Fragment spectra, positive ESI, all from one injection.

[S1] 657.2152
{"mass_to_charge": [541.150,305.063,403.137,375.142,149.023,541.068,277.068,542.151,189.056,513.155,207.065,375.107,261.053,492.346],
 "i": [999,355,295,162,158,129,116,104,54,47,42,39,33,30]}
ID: Ion formula probably C31H38NaO14+. A better scan would help confirm this. tR 16.3 min.

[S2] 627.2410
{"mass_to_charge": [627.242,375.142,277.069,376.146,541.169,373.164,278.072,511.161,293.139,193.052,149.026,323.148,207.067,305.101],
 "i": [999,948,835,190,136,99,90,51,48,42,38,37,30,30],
 "annotation": ["C31H40NaO12+ precursor","C18H24NaO7+","C12H14NaO6+","","","C21H25O6+","","","C16H21O5+","","","","",""]}
ID: C31H40NaO12+; most likely C31H40O12 as [M+Na]+. No structure assigned. Estimated probability 0.89. tR 16.5 min.

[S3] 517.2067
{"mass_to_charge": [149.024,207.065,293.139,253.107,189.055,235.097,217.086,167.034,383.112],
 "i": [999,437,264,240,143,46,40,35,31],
 "annotation": ["C8H5O3+","C11H11O4+","C16H21O5+","C13H17O5+","C11H9O3+","C13H15O4+","C13H13O3+","",""]}
ID: C27H33O10+; most likely C27H32O10 as [M+H]+. No structure assigned. Estimated probability 0.85. tR 16.4 min.

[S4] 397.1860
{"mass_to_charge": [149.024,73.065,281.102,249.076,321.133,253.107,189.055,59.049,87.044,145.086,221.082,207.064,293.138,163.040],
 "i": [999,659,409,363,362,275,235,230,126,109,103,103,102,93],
 "annotation": ["C8H5O3+","C4H9O+","C14H17O6+","C13H13O5+","C17H21O6+ (loss of C3H8O2)","C13H17O5+","C11H9O3+","C3H7O+","C4H7O2+","C7H13O3+","C12H13O4+","C11H11O4+","C16H21O5+","C9H7O3+"]}
ID: C20H29O8+; most likely C20H28O8 as [M+H]+. No structure assigned. Estimated probability 0.73. tR 15.8 min.

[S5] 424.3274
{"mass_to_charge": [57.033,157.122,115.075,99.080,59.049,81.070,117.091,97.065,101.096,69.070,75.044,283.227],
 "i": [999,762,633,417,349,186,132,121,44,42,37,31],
 "annotation": ["C3H5O+","C9H17O2+","C6H11O2+","C6H11O+","C3H7O+","C6H9+","C6H13O2+","C6H9O+","C6H13O+","C5H9+","",""]}
ID: Tentatively C=CCOCC(C)OCC(C)OCC(C)OCC(C)OCC(C)OCC(C)O (C21H42O7, [M+NH4]+). Estimated probability 0.62. tR 15.3 min.
Possible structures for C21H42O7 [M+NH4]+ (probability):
  C=CCOCC(C)OCC(C)OCC(C)OCC(C)OCC(C)OCC(C)O: 0.62
  C=CCOC(C)COC(C)COC(C)COC(C)COC(C)COC(C)CO (in silico): 0.03
  other: 0.35

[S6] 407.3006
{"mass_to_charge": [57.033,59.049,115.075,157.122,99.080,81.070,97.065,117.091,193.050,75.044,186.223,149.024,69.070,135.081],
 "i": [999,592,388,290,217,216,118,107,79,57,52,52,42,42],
 "annotation": ["C3H5O+","C3H7O+","C6H11O2+","C9H17O2+","C6H11O+","C6H9+","C6H9O+","C6H13O2+","","C3H7O2+","","","C5H9+","C9H11O+"]}
ID: Tentatively C=CCOCC(C)OCC(C)OCC(C)OCC(C)OCC(C)OCC(C)O (C21H42O7, [M+H]+). Estimated probability 0.53. tR 15.4 min.
Possible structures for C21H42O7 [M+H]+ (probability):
  C=CCOCC(C)OCC(C)OCC(C)OCC(C)OCC(C)OCC(C)O: 0.53
  other: 0.47

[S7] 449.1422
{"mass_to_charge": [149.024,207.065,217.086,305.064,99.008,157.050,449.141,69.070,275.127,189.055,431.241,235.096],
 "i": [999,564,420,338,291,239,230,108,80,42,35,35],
 "annotation": ["C8H5O3+","C11H11O4+","C13H13O3+","C13H14NaO7+","C4H3O3+","C7H9O4+","C20H26NaO10+ precursor","C5H9+","C16H19O4+","C11H9O3+","",""]}
ID: Ion formula probably C20H26NaO10+. Estimated probability 0.65. tR 15.2 min.

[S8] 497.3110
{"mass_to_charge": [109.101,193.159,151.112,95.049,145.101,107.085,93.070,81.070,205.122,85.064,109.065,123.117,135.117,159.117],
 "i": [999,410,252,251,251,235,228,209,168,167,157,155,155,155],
 "annotation": ["C8H13+","C13H21O+","C10H15O+","C6H7O+","C11H13+","C8H11+","C7H9+","C6H9+","C13H17O2+","C5H9O+","C7H9O+","C9H15+","C10H15+","C12H15+"]}
ID: C27H45O8+; most likely C27H44O8 as [M+H]+. No structure assigned. Estimated probability 0.82. tR 16.4 min.

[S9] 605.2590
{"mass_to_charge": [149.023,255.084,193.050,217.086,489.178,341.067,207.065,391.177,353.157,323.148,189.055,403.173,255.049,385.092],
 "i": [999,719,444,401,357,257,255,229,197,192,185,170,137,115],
 "annotation": ["C8H5O3+","","C10H9O4+","C13H13O3+","","C18H13O7+","C11H11O4+","","","","C11H9O3+","","","C20H17O8+"]}
ID: C31H41O12+; most likely C31H40O12 as [M+H]+. No structure assigned. A better scan would help confirm this. Estimated probability 0.82. tR 16.5 min.

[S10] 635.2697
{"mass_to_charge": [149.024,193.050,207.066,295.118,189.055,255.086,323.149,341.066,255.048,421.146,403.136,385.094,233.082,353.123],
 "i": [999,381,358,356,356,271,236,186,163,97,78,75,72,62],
 "annotation": ["C8H5O3+","C10H9O4+","C11H11O4+","C15H19O6+","C11H9O3+","C12H15O6+","C17H23O6+","C18H13O7+","","","","","C13H13O4+","C17H21O8+"]}
ID: C32H43O13+; most likely C32H42O13 as [M+H]+. No structure assigned. This ion alone may not settle the call. Estimated probability 0.87. tR 16.2 min.

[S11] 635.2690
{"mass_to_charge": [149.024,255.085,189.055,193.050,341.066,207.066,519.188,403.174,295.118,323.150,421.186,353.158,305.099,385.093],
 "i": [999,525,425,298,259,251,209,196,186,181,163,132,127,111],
 "annotation": ["C8H5O3+","","C11H9O3+","C10H9O4+","C18H13O7+","C11H11O4+","","","C15H19O6+","C17H23O6+","C22H29O8+","","","C20H17O8+"]}
ID: Ion formula probably C32H43O13+. This ion alone may not settle the call. Estimated probability 0.70. tR 15.9 min.

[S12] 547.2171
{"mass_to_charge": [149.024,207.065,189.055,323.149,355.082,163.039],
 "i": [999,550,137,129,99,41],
 "annotation": ["C8H5O3+","C11H11O4+","C11H9O3+","C17H23O6+","C19H15O7+","C9H7O3+"]}
ID: Ion formula probably C28H35O11+. Estimated probability 0.58. tR 16.1 min.

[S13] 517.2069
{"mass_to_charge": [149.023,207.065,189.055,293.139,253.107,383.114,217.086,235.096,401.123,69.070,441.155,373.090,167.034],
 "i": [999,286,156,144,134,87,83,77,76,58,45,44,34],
 "annotation": ["C8H5O3+","C11H11O4+","C11H9O3+","C16H21O5+","C13H17O5+","C21H19O7+","C13H13O3+","C13H15O4+","C21H21O8+","C5H9+","C24H25O8+ (loss of C3H8O2)","",""]}
ID: C27H33O10+; most likely C27H32O10 as [M+H]+. No structure assigned. Estimated probability 0.72. tR 16.4 min.

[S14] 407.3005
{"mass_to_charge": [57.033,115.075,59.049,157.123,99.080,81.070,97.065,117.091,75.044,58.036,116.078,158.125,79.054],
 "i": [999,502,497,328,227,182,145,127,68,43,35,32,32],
 "annotation": ["C3H5O+","C6H11O2+","C3H7O+","C9H17O2+","C6H11O+","C6H9+","C6H9O+","C6H13O2+","C3H7O2+","","","",""]}
ID: Tentatively C=CCOCC(C)OCC(C)OCC(C)OCC(C)OCC(C)OCC(C)O (C21H42O7, [M+H]+). Estimated probability 0.55. tR 15.2 min.
Possible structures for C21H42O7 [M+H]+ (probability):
  C=CCOCC(C)OCC(C)OCC(C)OCC(C)OCC(C)OCC(C)O: 0.55
  other: 0.45

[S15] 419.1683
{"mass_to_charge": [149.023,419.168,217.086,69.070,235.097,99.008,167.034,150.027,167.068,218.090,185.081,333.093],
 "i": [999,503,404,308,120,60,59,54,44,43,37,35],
 "annotation": ["C8H5O3+","C20H28NaO8+ precursor","C13H13O3+","C5H9+","C13H15O4+","C4H3O3+","C8H7O4+","","C7H12NaO3+","","",""]}
ID: Ion formula probably C20H28NaO8+. This ion alone may not settle the call. Estimated probability 0.84. tR 15.8 min.

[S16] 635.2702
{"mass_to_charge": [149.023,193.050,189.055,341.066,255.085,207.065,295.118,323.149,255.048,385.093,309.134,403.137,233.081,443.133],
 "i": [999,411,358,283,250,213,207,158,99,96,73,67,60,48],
 "annotation": ["C8H5O3+","C10H9O4+","C11H9O3+","C18H13O7+","","C11H11O4+","C15H19O6+","C17H23O6+","","C20H17O8+","C16H21O6+","","C13H13O4+","C23H23O9+"]}
ID: C32H43O13+; most likely C32H42O13 as [M+H]+. No structure assigned. This ion alone may not settle the call. Estimated probability 0.76. tR 16.0 min.

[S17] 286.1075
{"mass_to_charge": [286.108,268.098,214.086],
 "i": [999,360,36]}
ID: C16H16NO4+; most likely C16H15NO4 as [M+H]+. No structure assigned. tR 15.6 min.

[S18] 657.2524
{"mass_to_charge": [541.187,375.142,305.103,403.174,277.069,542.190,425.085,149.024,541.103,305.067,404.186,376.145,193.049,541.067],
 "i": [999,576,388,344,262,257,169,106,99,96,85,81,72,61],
 "annotation": ["","C18H24NaO7+","C16H17O6+","C22H27O7+","C12H14NaO6+","","C20H18NaO9+","C8H5O3+","","","","","C10H9O4+",""]}
ID: C32H42NaO13+; most likely C32H42O13 as [M+Na]+. No structure assigned. Estimated probability 0.80. tR 16.1 min.

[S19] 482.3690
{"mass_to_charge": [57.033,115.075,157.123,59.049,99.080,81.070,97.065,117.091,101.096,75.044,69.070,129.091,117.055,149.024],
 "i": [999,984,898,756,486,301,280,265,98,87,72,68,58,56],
 "annotation": ["C3H5O+","C6H11O2+","C9H17O2+","C3H7O+","C6H11O+","C6H9+","C6H9O+","C6H13O2+","C6H13O+","C3H7O2+","C5H9+","C7H13O2+","C5H9O3+","C8H5O3+"]}
ID: C24H52NO8+; most likely C24H48O8 as [M+NH4]+. No structure assigned. Estimated probability 0.89. tR 16.5 min.
Possible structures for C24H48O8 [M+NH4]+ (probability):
  C=CCOCC(C)OCC(C)OCC(C)OCC(C)OCC(C)OCC(C)OCC(C)O (in silico): 0.22
  other: 0.78

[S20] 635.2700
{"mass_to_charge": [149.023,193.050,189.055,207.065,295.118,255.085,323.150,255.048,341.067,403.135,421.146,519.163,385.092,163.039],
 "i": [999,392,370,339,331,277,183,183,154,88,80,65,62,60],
 "annotation": ["C8H5O3+","C10H9O4+","C11H9O3+","C11H11O4+","C15H19O6+","C12H15O6+","C17H23O6+","","C18H13O7+","","","","C20H17O8+","C9H7O3+"]}
ID: C32H43O13+; most likely C32H42O13 as [M+H]+. No structure assigned. This ion alone may not settle the call. Estimated probability 0.74. tR 16.2 min.

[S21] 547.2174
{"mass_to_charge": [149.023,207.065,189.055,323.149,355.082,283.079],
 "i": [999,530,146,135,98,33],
 "annotation": ["C8H5O3+","C11H11O4+","C11H9O3+","C17H23O6+","C19H15O7+",""]}
ID: Ion formula probably C28H35O11+. Estimated probability 0.58. tR 15.9 min.

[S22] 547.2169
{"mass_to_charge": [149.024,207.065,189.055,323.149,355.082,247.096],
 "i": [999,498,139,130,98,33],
 "annotation": ["C8H5O3+","C11H11O4+","C11H9O3+","C17H23O6+","C19H15O7+",""]}
ID: Ion formula probably C28H35O11+. Estimated probability 0.58. tR 15.9 min.

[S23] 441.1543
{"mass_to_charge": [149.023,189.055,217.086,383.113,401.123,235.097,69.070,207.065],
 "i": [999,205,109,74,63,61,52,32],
 "annotation": ["C8H5O3+","C11H9O3+","C13H13O3+","C21H19O7+ (loss of C3H6O)","C21H21O8+ (loss of C3H4)","C13H15O4+","C5H9+",""]}
ID: [M+H]+ of C24H24O8; a weak lead is pharacine, O=C1OCCCCOC(=O)c2ccc(cc2)C(=O)OCCCCOC(=O)c2ccc1cc2 or something close to it. Estimated probability 0.51. tR 16.4 min.

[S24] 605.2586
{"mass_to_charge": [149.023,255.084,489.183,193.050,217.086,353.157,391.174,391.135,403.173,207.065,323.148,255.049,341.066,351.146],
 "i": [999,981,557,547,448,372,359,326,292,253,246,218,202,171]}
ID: Ion formula probably C31H41O12+. A better scan would help confirm this. tR 16.5 min.

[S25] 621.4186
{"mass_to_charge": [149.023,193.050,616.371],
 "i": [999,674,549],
 "annotation": ["C8H5O3+","C10H9O4+",""]}
ID: [M+Na]+ of C30H62O11; a weak lead is PPG (10), CC(O)COC(C)COC(C)COC(C)COC(C)COC(C)COC(C)COC(C)COC(C)COC(C)CO or something close to it. Class: Organooxygen compounds. This ion alone may not settle the call. Estimated probability 0.60. tR 15.4 min.

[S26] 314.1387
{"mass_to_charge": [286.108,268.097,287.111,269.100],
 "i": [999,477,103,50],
 "annotation": ["C16H16NO4+ (loss of C2H4)","C16H14NO3+ (loss of C2H6O)","",""]}
ID: [M+H]+ of C18H19NO4, probably Coumarin 314, CCOC(=O)c1cc2cc3c4c(c2oc1=O)CCCN4CCC3. Estimated probability 0.86. tR 15.6 min.
Possible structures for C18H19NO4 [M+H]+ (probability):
  Coumarin 314, CCOC(=O)c1cc2cc3c4c(c2oc1=O)CCCN4CCC3: 0.86
  other: 0.14

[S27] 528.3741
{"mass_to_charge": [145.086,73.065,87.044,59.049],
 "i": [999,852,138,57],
 "annotation": ["C7H13O3+","C4H9O+","C4H7O2+","C3H7O+"]}
ID: C25H54NO10+; most likely C25H50O10 as [M+NH4]+. No structure assigned. Estimated probability 0.84. tR 15.5 min.

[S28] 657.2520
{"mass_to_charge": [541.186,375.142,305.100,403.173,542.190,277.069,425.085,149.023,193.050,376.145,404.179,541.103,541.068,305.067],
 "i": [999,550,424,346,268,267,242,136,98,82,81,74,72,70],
 "annotation": ["","C18H24NaO7+","C14H18NaO6+","C20H28NaO7+","","C12H14NaO6+","C20H18NaO9+","C8H5O3+","C10H9O4+","","","","",""]}
ID: C32H42NaO13+; most likely C32H42O13 as [M+Na]+. No structure assigned. Estimated probability 0.80. tR 16.1 min.

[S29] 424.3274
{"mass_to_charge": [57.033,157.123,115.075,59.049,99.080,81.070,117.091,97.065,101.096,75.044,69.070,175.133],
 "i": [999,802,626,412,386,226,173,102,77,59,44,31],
 "annotation": ["C3H5O+","C9H17O2+","C6H11O2+","C3H7O+","C6H11O+","C6H9+","C6H13O2+","C6H9O+","C6H13O+","C3H7O2+","C5H9+",""]}
ID: Tentatively C=CCOCC(C)OCC(C)OCC(C)OCC(C)OCC(C)OCC(C)O (C21H42O7, [M+NH4]+). Class: Organooxygen compounds. Estimated probability 0.62. tR 15.2 min.
Possible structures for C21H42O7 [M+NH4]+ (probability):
  C=CCOCC(C)OCC(C)OCC(C)OCC(C)OCC(C)OCC(C)O: 0.62
  C=CCOC(C)COC(C)COC(C)COC(C)COC(C)COC(C)CO (in silico): 0.03
  other: 0.35

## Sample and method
Source given for the study: environmental samples
Instrument: Q Exactive
Preparation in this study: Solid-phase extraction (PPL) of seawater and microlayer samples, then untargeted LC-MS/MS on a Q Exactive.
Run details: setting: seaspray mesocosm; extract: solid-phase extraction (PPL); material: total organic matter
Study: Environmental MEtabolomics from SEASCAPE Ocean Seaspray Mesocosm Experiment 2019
